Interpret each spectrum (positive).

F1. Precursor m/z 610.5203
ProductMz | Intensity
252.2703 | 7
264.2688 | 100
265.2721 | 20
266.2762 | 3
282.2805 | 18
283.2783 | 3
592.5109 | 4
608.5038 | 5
Candidate ion formulas, none certain: C40H68NO3+ (score 0.87, explains 44%). If right, neutral C40H67NO3, [M+H]+. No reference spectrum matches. RT 10.3 min.

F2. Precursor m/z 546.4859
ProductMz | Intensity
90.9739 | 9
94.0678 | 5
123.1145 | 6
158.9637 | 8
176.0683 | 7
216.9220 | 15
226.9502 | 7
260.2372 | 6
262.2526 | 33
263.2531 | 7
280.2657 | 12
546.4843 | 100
Ion formula C33H65NNaO3+; adduct and structure open. Another ion of the same compound would help confirm this. RT 10.7 min.

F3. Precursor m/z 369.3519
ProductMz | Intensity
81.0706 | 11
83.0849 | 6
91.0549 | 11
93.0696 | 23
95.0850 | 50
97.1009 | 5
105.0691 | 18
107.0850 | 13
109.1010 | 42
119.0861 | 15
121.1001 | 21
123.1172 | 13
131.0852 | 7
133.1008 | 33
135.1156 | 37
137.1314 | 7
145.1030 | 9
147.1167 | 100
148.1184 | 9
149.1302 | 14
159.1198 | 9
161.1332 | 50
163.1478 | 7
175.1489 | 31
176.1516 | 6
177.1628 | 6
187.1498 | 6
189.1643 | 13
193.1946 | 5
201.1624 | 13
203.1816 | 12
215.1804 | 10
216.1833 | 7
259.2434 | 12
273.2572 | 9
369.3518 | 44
[M+H-2H2O]+ of C27H48O2; a weak lead is 5beta-cholestane-3alpha,7alpha-diol, CC(C)CCCC(C)C1CCC2C3C(O)CC4CC(O)CCC4(C)C3CCC12C or something close to it. Estimated probability 0.51. RT 10.9 min.
Peak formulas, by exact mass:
- m/z 369.3518 C27H45+ (precursor)
- m/z 273.2572 C20H33+ (loss of C7H12)
- m/z 193.1946 C14H25+
- m/z 189.1643 C14H21+
- m/z 177.1628 C13H21+
- m/z 175.1489 C13H19+
- m/z 163.1478 C12H19+
- m/z 161.1332 C12H17+
- m/z 147.1167 C11H15+
- m/z 137.1314 C10H17+
- m/z 133.1008 C10H13+
- m/z 131.0852 C10H11+
- m/z 123.1172 C9H15+
- m/z 121.1001 C9H13+
- m/z 119.0861 C9H11+
- m/z 109.1010 C8H13+
- m/z 107.0850 C8H11+
- m/z 105.0691 C8H9+
- m/z 97.1009 C7H13+
- m/z 95.0850 C7H11+
- m/z 93.0696 C7H9+
- m/z 91.0549 C7H7+
- m/z 83.0849 C6H11+
- m/z 81.0706 C6H9+
Structure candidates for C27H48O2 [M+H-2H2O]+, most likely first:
- 5-beta-cholestan-3-beta,6-beta-diol, CC(C)CCCC(C)C1CCC2C3CC(O)C4CC(O)CCC4(C)C3CCC12C, p=13%
- CC(C)CCCC(C)C1CCC2C3CCC4CC(O)CC(O)C4(C)C3CCC12C, p=6%
- 5beta-cholestane-3alpha,7alpha-diol, CC(C)CCCC(C)C1CCC2C3C(O)CC4CC(O)CCC4(C)C3CCC12C, p=5%
- 5alpha-Hydroxycholesterol, CC(C)CCCC(C)C1CCC2C3CCC4(O)CC(O)CCC4(C)C3CCC12C, p=5%
- none of these, p=71%

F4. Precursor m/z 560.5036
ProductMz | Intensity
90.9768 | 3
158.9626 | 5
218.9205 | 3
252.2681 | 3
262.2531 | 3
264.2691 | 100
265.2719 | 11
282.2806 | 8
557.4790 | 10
A weak lead: Cer 36:4;O2, C36H65NO3, [M+H]+. Estimated probability 0.55. RT 10.2 min.
Peak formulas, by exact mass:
- m/z 264.2691 C18H34N+

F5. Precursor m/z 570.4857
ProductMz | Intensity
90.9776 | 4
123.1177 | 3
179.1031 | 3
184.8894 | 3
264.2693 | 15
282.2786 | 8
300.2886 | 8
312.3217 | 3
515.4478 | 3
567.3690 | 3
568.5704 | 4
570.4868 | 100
Probably Cer 35:3;O2, C35H65NO3, as [M+Na]+. Another ion of the same compound would help confirm this. Estimated probability 0.89. RT 10.5 min.
Peak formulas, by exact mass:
- m/z 570.4868 C35H65NNaO3+ (precursor)
- m/z 300.2886 C18H38NO2+
- m/z 282.2786 C18H36NO+
- m/z 264.2693 C18H34N+
- m/z 179.1031 C9H16NaO2+

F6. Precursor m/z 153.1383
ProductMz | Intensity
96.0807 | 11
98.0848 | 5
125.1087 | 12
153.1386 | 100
Ion formula C9H17N2+; adduct and structure open. A better scan would help confirm this. RT 10.4 min.

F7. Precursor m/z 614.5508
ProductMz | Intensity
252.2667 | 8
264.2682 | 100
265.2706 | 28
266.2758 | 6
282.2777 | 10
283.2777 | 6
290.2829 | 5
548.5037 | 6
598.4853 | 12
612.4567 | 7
Candidate ion formulas, none certain: C40H72NO3+ (score 0.58, explains 48%). If right, neutral C40H71NO3, [M+H]+. If C40H72NO3+: assigned ions: 548.5037 C35H66NO3+, 290.2829 C20H36N+, 282.2777 C18H36NO+, 264.2682 C18H34N+. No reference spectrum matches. RT 10.9 min.

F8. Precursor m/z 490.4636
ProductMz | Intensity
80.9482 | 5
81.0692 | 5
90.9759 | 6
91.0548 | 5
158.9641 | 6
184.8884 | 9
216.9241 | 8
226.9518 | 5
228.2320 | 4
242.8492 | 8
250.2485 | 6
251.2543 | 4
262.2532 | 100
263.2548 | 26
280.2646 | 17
Ion formula probably C32H60NO2+. Another ion of the same compound would help confirm this. Estimated probability 0.65. RT 10.1 min.
Peak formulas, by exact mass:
- m/z 262.2532 C18H32N+
- m/z 228.2320 C14H30NO+
- m/z 91.0548 C7H7+
- m/z 81.0692 C6H9+

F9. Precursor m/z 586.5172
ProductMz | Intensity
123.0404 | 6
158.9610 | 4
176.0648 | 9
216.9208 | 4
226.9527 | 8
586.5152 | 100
Ion formula C36H69NNaO3+; adduct and structure open. Another ion of the same compound would help confirm this. RT 11.1 min.

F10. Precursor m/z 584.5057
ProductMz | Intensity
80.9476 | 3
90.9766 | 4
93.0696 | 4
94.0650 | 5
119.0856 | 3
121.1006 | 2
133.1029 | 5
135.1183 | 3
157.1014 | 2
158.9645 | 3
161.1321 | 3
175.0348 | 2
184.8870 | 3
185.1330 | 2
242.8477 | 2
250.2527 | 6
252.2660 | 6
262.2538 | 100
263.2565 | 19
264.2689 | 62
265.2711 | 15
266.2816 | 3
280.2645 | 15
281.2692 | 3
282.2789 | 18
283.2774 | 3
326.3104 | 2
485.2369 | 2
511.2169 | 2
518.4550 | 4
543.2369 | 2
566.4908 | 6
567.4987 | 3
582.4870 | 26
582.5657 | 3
Ion formula C38H66NO3+; adduct and structure open. A better scan would help confirm this. RT 10.2 min.

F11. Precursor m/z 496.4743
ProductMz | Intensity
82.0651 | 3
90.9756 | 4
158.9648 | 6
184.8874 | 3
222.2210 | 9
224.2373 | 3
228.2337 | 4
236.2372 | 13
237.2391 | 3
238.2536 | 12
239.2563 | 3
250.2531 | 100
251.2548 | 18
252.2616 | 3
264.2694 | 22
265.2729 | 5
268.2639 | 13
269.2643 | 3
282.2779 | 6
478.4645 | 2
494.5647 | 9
A weak lead: Cer 31:1;O2, C31H61NO3, [M+H]+. Estimated probability 0.50. RT 10.1 min.
Peak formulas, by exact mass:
- m/z 282.2779 C18H36NO+
- m/z 268.2639 C17H34NO+
- m/z 264.2694 C18H34N+
- m/z 250.2531 C17H32N+
- m/z 238.2536 C16H32N+
- m/z 236.2372 C16H30N+
- m/z 222.2210 C15H28N+

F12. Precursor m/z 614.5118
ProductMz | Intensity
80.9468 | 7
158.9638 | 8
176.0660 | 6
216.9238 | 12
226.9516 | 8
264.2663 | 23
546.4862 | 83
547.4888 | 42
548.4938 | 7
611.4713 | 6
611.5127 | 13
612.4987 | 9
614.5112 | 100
Candidate ion formulas, none certain: C39H68NO4+ (score 0.10, explains 46%). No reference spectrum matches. RT 10.7 min.

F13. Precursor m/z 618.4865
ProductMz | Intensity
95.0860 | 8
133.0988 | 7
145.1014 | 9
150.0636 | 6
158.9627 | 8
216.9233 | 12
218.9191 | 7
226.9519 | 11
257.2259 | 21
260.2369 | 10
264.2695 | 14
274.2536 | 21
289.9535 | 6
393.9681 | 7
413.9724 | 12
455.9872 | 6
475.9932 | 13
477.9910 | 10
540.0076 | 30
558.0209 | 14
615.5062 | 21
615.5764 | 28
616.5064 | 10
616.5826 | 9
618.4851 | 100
Ion formula probably C34H69NO6P+. RT 10.1 min.

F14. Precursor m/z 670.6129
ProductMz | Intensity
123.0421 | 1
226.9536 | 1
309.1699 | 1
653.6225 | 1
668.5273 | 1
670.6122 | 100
Ion formula C42H81NNaO3+; adduct and structure open. Another ion of the same compound would help confirm this. RT 12.2 min.

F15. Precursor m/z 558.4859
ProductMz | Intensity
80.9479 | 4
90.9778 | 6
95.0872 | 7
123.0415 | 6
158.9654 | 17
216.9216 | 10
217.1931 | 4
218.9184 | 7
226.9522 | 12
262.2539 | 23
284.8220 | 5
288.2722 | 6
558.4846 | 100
Ion formula C34H65NNaO3+; adduct and structure open. Another ion of the same compound would help confirm this. RT 10.8 min.

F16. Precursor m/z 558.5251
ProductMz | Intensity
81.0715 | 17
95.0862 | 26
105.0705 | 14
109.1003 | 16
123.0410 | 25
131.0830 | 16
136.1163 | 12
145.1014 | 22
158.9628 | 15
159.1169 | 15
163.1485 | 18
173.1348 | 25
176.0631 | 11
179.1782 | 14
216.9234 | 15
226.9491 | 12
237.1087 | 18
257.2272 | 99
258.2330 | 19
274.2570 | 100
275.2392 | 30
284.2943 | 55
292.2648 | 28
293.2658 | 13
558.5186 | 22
Ion formula probably C37H68NO2+. RT 11.2 min.

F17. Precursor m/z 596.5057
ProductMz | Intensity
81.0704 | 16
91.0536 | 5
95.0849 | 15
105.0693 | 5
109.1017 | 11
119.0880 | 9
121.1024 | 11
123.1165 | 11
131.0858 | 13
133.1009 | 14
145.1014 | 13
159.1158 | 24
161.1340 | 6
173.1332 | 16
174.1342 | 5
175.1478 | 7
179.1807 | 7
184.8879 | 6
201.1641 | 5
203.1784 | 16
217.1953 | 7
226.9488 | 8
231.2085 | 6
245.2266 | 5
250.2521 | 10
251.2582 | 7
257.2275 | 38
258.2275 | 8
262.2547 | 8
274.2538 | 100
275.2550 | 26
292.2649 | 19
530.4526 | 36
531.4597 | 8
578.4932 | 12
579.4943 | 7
Precursor loses H2O to 578.4932. Small ions: 145.1014 C11H13+, 133.1009 C10H13+, 131.0858 C10H11+, 123.1165 C9H15+, 109.1017 C8H13+, 95.0849 C7H11+, 81.0704 C6H9+. No confident formula. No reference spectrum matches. RT 10.1 min.

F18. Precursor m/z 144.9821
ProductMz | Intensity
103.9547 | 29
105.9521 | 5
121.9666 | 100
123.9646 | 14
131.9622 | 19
Likely inorganic or metal-containing ion. Estimated probability 0.80. RT 12.4 min.

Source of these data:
Species: Kyphosus
Acquired on: maXis
Preparation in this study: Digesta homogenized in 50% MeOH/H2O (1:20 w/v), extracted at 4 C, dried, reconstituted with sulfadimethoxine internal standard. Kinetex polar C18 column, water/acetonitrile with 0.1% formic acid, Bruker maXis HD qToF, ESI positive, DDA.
Gut section: midgut
Material: gut digesta
Extract: 50% MeOH/H2O
Method: polar C18, ESI positive, DDA, maXis HD
Study: Fishgut Samples from Kona June 2019
Tags: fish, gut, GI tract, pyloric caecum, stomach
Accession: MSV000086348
